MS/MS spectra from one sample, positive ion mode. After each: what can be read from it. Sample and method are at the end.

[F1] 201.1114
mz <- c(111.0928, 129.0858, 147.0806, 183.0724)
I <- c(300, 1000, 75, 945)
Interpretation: Tentative composition C10H17O4+. A better scan would help confirm this. Much of the strong signal is not assigned to this ion. RT = 7.0 min

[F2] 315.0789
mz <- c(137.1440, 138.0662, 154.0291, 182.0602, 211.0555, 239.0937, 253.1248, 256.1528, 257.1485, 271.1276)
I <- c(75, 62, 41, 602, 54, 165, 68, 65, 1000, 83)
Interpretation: Tentative composition C10H16N2NaO8+. A better scan would help confirm this. Much of the strong signal is not assigned to this ion. RT = 4.3 min

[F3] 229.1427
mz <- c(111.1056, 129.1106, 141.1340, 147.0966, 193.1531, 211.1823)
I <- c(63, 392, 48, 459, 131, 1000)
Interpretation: The ion is C12H21O4+. A better scan would help confirm this. Much of the strong signal is not assigned to this ion. RT = 7.5 min

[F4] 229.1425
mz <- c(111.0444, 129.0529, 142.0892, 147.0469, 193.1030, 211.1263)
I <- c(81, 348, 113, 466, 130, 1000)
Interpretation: Tentative composition C12H21O4+. A better scan would help confirm this. Much of the strong signal is not assigned to this ion. RT = 5.4 min

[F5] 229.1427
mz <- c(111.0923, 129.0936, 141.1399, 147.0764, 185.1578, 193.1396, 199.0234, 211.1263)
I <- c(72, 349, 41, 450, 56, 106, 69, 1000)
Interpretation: Tentative composition C12H21O4+. A better scan would help confirm this. Much of the strong signal is not assigned to this ion. RT = 8.4 min

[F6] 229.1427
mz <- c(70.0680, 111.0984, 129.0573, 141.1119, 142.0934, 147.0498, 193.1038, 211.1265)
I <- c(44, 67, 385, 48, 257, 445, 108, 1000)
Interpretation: Tentative composition C12H21O4+. A better scan would help confirm this. Much of the strong signal is not assigned to this ion. RT = 4.7 min

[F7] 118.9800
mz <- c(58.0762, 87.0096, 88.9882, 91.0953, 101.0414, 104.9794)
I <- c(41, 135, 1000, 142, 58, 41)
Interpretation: Likely inorganic or metal-containing ion. A better scan would help confirm this. Confidence 0.78. RT = 8.7 min

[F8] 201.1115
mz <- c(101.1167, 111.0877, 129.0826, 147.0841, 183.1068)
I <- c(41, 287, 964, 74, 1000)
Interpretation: Tentative composition C10H17O4+. A better scan would help confirm this. Much of the strong signal is not assigned to this ion. RT = 6.0 min

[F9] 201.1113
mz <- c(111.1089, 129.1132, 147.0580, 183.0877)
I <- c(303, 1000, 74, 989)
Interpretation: Tentative composition C10H17O4+. A better scan would help confirm this. Much of the strong signal is not assigned to this ion. RT = 5.4 min

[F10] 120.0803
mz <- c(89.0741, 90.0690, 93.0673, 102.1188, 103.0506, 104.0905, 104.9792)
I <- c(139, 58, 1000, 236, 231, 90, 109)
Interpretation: Tentative composition C8H10N+. A better scan would help confirm this. Much of the strong signal is not assigned to this ion. RT = 8.4 min

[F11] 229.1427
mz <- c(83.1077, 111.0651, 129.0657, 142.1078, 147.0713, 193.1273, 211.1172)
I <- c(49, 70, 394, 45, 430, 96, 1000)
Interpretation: Tentative composition C12H21O4+. A better scan would help confirm this. Much of the strong signal is not assigned to this ion. RT = 6.0 min

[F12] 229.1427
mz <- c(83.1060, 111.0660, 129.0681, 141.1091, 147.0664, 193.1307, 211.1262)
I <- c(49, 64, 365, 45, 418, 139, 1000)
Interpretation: Tentative composition C12H21O4+. A better scan would help confirm this. Much of the strong signal is not assigned to this ion. RT = 6.5 min

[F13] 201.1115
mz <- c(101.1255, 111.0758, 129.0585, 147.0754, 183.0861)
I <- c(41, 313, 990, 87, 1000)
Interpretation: Tentative composition C10H17O4+. A better scan would help confirm this. Much of the strong signal is not assigned to this ion. RT = 7.5 min

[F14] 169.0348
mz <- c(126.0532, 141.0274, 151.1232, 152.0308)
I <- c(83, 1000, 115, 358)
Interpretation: Tentative composition C5H5N4O3+. A better scan would help confirm this. Much of the strong signal is not assigned to this ion. RT = 4.1 min

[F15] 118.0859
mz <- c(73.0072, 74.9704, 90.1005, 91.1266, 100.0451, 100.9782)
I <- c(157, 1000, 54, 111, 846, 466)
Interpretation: Tentative composition C5H12NO2+. A better scan would help confirm this. Much of the strong signal is not assigned to this ion. RT = 6.7 min

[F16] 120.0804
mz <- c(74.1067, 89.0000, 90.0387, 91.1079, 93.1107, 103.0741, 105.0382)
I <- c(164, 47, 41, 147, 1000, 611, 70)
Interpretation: The ion is C8H10N+. A better scan would help confirm this. Much of the strong signal is not assigned to this ion. RT = 7.8 min

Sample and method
Sample origin: Homo sapiens
MS platform: LTQ Orbitrap Velos (Thermo Scientific)
Study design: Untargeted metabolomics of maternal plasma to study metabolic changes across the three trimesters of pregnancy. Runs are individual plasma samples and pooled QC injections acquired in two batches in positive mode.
Material: maternal plasma
Project: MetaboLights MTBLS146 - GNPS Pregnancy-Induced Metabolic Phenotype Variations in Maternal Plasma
